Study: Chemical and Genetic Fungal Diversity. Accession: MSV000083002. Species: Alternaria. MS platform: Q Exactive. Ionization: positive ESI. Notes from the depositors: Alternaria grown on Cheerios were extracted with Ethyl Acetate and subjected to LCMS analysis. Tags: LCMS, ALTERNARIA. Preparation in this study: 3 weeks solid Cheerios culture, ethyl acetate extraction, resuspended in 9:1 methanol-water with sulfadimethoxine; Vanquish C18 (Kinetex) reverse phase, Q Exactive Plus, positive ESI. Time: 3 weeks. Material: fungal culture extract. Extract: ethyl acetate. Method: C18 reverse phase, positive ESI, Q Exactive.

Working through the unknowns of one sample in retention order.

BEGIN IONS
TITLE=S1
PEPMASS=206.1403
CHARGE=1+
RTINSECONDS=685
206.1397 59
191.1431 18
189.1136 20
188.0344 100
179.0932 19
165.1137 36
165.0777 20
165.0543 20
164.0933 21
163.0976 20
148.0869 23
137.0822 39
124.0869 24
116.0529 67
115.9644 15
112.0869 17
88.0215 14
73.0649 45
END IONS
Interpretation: Tentative composition C10H16N5+. Another ion of the same compound would help confirm this.

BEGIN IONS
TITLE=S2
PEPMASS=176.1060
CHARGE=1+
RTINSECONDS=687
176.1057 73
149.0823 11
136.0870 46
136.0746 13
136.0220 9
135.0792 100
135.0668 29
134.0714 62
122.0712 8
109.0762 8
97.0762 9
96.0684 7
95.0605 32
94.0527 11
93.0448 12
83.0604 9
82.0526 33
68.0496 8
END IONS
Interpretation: Low-mass fragments fit 149.0823 C7H9N4+, 136.0870 C7H10N3+, 135.0668 C6H7N4+, 134.0714 C7H8N3+, 122.0712 C6H8N3+, 109.0762 C6H9N2+, 68.0496 C4H6N+.

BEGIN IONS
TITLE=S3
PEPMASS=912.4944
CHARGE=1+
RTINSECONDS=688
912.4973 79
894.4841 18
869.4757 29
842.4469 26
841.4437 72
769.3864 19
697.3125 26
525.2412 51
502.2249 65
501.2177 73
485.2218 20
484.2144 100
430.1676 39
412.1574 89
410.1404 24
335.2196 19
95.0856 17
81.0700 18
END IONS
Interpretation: Mass differences fit H2O to 894.4841. Low-mass fragments fit 95.0856 C7H11+, 81.0700 C6H9+.

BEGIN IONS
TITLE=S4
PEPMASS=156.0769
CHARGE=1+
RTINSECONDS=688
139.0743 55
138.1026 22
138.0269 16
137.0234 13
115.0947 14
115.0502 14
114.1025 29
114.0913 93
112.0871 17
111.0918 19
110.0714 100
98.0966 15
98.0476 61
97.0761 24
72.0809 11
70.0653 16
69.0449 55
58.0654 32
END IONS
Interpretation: Tentatively histidine, NC(Cc1c[nH]cn1)C(=O)O (C6H9N3O2, [M+H]+).
Peak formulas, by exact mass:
58.0654 C3H8N+ (C3H2N2O2 lost)
69.0449 C3H5N2+ (C3H5NO2 lost)
70.0653 C4H8N+ (C2H2N2O2 lost)
72.0809 C4H10N+ (C2N2O2 lost)
97.0761 C5H9N2+ (CHNO2 lost)
110.0714 C5H8N3+ (CH2O2 lost)
112.0871 C5H10N3+ (CO2 lost)
115.0502 C4H7N2O2+ (C2H3N lost)
139.0743 C6H9N3O+•
Structure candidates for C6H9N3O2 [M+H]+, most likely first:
histidine, NC(Cc1c[nH]cn1)C(=O)O 0.58
not listed 0.42

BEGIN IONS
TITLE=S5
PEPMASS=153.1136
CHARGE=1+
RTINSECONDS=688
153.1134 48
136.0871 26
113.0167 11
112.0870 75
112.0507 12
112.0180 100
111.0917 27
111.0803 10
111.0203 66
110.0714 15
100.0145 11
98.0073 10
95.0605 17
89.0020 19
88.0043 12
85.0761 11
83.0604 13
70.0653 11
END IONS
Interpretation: Composition C7H13N4+; not identified further.

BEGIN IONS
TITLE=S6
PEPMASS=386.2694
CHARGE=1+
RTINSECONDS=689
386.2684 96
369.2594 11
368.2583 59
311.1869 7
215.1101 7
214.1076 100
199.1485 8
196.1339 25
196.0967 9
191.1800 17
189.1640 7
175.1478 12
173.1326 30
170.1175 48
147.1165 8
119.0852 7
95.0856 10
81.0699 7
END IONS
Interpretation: C24H36NO3+; most likely C24H35NO3 as [M+H]+. No structure assigned.
Peak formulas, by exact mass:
81.0699 C6H9+
95.0856 C7H11+
119.0852 C9H11+
147.1165 C11H15+
170.1175 C9H16NO2+
173.1326 C13H17+
175.1478 C13H19+
189.1640 C14H21+
191.1800 C14H23+
196.0967 C10H14NO3+
196.1339 C11H18NO2+
199.1485 C15H19+
368.2583 C24H34NO2+ (H2O lost)
386.2684 C24H36NO3+ (precursor)

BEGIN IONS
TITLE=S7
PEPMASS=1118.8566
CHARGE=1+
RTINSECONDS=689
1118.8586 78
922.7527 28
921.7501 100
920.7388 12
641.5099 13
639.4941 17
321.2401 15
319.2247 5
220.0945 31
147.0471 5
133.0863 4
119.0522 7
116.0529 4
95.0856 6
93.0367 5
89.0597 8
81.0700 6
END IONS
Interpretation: Low-mass fragments fit 95.0856 C7H11+, 89.0597 C4H9O2+, 81.0700 C6H9+.

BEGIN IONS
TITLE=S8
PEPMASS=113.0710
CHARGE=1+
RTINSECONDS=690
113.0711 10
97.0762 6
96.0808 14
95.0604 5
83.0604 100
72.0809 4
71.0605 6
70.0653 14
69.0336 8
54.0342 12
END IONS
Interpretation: C5H9N2O+; most likely C5H8N2O as [M+H]+. No structure assigned.
Peak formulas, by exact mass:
54.0342 C3H4N+ (C2H5NO lost)
69.0336 C4H5O+ (CH4N2 lost)
70.0653 C4H8N+ (HNCO lost)
71.0605 C3H7N2+ (C2H2O lost)
83.0604 C4H7N2+ (CH2O lost)
95.0604 C5H7N2+ (H2O lost)
113.0711 C5H9N2O+ (precursor)

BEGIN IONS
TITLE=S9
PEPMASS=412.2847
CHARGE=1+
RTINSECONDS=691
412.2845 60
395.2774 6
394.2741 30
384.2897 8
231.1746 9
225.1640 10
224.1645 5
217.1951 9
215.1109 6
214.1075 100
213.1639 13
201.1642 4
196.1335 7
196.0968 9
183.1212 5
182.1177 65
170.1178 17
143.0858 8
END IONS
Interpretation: Composition C26H38NO3+; not identified further. Likely class: Prenol lipids.
Peak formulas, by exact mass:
143.0858 C11H11+
170.1178 C9H16NO2+
182.1177 C10H16NO2+
196.0968 C10H14NO3+
196.1335 C11H18NO2+
201.1642 C15H21+
213.1639 C16H21+
217.1951 C16H25+
224.1645 C13H22NO2+
225.1640 C17H21+
231.1746 C16H23O+
384.2897 C25H38NO2+ (CO lost)
394.2741 C26H36NO2+ (H2O lost)
412.2845 C26H38NO3+ (precursor)

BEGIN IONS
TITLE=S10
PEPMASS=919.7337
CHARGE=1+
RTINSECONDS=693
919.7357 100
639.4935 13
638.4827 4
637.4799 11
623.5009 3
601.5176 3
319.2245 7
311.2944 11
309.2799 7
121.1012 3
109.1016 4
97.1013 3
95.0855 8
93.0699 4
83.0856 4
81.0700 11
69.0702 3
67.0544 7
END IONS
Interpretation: Tentative composition C57H100NaO7+.
Peak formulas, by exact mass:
67.0544 C5H7+
69.0702 C5H9+
81.0700 C6H9+
83.0856 C6H11+
93.0699 C7H9+
95.0855 C7H11+
97.1013 C7H13+
109.1016 C8H13+
121.1012 C9H13+
309.2799 C20H37O2+
311.2944 C20H39O2+
319.2245 C18H32NaO3+
623.5009 C39H68NaO4+
637.4799 C39H66NaO5+
919.7357 C57H100NaO7+ (precursor)

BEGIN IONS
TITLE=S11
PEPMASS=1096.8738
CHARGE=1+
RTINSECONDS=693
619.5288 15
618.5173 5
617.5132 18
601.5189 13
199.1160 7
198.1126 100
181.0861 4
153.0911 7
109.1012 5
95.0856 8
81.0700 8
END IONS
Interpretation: Low-mass fragments fit 153.0911 C9H13O2+, 95.0856 C7H11+, 81.0700 C6H9+.

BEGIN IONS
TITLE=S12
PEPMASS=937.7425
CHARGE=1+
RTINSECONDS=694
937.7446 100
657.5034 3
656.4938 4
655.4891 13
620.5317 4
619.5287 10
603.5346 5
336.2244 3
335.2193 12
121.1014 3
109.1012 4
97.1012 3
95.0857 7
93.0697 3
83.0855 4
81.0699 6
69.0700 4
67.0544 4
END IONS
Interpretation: Tentative composition C57H102NaO8+.
Peak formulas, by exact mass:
67.0544 C5H7+
69.0700 C5H9+
81.0699 C6H9+
83.0855 C6H11+
93.0697 C7H9+
95.0857 C7H11+
97.1012 C7H13+
109.1012 C8H13+
121.1014 C9H13+
335.2193 C18H32NaO4+
603.5346 C39H71O4+
655.4891 C39H68NaO6+
937.7446 C57H102NaO8+ (precursor)

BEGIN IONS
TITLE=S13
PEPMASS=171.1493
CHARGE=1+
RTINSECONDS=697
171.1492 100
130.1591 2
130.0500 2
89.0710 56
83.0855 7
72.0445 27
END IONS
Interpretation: C9H19N2O+; most likely C9H18N2O as [M+H]+. No structure assigned.
Peak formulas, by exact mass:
72.0445 C3H6NO+ (C6H13N lost)
83.0855 C6H11+ (C3H8N2O lost)
89.0710 C3H9N2O+ (C6H10 lost)
171.1492 C9H19N2O+ (precursor)
Structure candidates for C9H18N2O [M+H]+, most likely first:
3-Cyclohexyl-1,1-dimethylurea, CN(C)C(=O)NC1CCCCC1 0.28
not listed 0.72

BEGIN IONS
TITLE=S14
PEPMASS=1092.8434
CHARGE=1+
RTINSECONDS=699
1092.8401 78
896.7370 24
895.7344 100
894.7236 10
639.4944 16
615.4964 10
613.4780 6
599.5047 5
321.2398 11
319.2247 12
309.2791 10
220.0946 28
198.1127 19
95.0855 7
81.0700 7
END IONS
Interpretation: Low-mass fragments fit 95.0855 C7H11+, 81.0700 C6H9+.

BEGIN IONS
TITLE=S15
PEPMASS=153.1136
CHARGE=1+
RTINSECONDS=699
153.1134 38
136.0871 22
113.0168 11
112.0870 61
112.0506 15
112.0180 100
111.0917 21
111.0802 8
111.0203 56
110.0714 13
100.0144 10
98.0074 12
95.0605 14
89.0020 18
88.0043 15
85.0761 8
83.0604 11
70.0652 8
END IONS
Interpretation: Composition C7H13N4+; not identified further. Some main peaks are unassigned, so the spectrum may be mixed.

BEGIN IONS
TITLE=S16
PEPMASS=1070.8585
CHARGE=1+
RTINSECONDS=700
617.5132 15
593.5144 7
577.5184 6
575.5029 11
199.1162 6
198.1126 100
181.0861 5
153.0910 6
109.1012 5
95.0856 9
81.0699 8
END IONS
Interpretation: Low-mass fragments fit 153.0910 C9H13O2+, 109.1012 C8H13+, 95.0856 C7H11+, 81.0699 C6H9+.

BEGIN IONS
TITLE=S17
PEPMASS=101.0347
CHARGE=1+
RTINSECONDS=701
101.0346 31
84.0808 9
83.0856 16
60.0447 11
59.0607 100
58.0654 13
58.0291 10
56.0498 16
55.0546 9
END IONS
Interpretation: C3H5N2O2+; most likely C3H4N2O2 as [M+H]+. No structure assigned. Some main peaks are unassigned, so the spectrum may be mixed.

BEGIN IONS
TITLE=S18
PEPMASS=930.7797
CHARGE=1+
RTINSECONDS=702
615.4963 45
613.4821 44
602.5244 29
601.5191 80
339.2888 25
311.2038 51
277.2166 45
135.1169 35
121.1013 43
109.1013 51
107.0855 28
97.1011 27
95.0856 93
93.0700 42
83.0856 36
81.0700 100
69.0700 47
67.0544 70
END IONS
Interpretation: C57H104NO8+; most likely C57H100O8 as [M+NH4]+. No structure assigned.
Peak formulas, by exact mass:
67.0544 C5H7+
69.0700 C5H9+
81.0700 C6H9+
83.0856 C6H11+
93.0700 C7H9+
95.0856 C7H11+
97.1011 C7H13+
107.0855 C8H11+
109.1013 C8H13+
121.1013 C9H13+
135.1169 C10H15+
277.2166 C18H29O2+
339.2888 C21H39O3+
601.5191 C39H69O4+
613.4821 C39H65O5+

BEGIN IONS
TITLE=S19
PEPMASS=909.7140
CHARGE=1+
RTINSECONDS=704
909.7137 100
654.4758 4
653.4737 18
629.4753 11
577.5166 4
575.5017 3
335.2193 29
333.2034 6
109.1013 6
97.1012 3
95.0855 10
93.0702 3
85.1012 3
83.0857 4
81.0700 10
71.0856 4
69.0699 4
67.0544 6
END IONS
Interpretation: Tentative composition C55H98NaO8+.
Peak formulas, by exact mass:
67.0544 C5H7+
69.0699 C5H9+
71.0856 C5H11+
81.0700 C6H9+
83.0857 C6H11+
85.1012 C6H13+
93.0702 C7H9+
95.0855 C7H11+
97.1012 C7H13+
109.1013 C8H13+
333.2034 C18H30NaO4+
335.2193 C18H32NaO4+
575.5017 C35H68NaO4+
577.5166 C35H70NaO4+
629.4753 C37H66NaO6+
653.4737 C39H66NaO6+
909.7137 C55H98NaO8+ (precursor)

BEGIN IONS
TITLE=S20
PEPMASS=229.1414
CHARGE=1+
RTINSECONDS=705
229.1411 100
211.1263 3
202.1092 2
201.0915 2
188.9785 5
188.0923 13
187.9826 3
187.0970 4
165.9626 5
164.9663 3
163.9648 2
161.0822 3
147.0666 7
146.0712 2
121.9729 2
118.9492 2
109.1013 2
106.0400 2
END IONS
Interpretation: Tentative composition C10H22NaO4+. Another ion of the same compound would help confirm this.

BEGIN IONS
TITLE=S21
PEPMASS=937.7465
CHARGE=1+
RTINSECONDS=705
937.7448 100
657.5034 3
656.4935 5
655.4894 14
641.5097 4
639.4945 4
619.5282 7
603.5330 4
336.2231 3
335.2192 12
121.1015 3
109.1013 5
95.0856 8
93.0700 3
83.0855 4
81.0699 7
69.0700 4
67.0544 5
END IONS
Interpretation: Tentative composition C57H102NaO8+.
Peak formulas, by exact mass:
67.0544 C5H7+
69.0700 C5H9+
81.0699 C6H9+
83.0855 C6H11+
93.0700 C7H9+
95.0856 C7H11+
109.1013 C8H13+
121.1015 C9H13+
335.2192 C18H32NaO4+
603.5330 C37H72NaO4+
639.4945 C39H68NaO5+
655.4894 C39H68NaO6+
937.7448 C57H102NaO8+ (precursor)

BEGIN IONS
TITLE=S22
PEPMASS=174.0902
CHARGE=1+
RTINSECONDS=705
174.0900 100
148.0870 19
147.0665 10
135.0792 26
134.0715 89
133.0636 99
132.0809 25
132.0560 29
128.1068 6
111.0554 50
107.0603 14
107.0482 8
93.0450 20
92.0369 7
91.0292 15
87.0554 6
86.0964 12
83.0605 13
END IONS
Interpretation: Low-mass fragments fit 147.0665 C7H7N4+, 134.0715 C7H8N3+, 132.0809 C9H10N+, 132.0560 C7H6N3+, 107.0603 C6H7N2+, 86.0964 C5H12N+.

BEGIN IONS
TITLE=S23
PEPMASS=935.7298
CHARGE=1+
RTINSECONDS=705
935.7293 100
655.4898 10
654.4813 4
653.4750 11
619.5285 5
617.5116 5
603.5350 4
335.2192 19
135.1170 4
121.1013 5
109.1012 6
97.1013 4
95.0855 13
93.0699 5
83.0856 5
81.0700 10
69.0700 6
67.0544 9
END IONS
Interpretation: Tentative composition C57H100NaO8+.
Peak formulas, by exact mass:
67.0544 C5H7+
69.0700 C5H9+
81.0700 C6H9+
83.0856 C6H11+
93.0699 C7H9+
95.0855 C7H11+
97.1013 C7H13+
109.1012 C8H13+
121.1013 C9H13+
135.1170 C10H15+
335.2192 C18H32NaO4+
603.5350 C39H71O4+
617.5116 C37H70NaO5+
653.4750 C39H66NaO6+
655.4898 C39H68NaO6+
935.7293 C57H100NaO8+ (precursor)

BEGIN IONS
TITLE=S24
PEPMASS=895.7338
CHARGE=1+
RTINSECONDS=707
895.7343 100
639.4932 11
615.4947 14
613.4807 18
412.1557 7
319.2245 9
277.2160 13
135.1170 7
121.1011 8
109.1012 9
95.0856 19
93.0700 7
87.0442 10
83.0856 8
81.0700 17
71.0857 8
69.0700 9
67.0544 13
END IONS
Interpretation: Tentative composition C55H100NaO7+.
Peak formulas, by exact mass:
67.0544 C5H7+
69.0700 C5H9+
71.0857 C5H11+
81.0700 C6H9+
83.0856 C6H11+
87.0442 C4H7O2+
93.0700 C7H9+
95.0856 C7H11+
109.1012 C8H13+
121.1011 C9H13+
135.1170 C10H15+
277.2160 C18H29O2+
319.2245 C18H32NaO3+
613.4807 C37H66NaO5+
615.4947 C37H68NaO5+
895.7343 C55H100NaO7+ (precursor)

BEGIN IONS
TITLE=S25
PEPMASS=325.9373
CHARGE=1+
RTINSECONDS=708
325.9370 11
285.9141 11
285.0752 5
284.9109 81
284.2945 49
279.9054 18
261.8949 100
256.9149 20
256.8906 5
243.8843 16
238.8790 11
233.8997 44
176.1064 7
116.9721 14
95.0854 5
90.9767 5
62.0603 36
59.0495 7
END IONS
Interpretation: Likely inorganic or metal-containing ion.
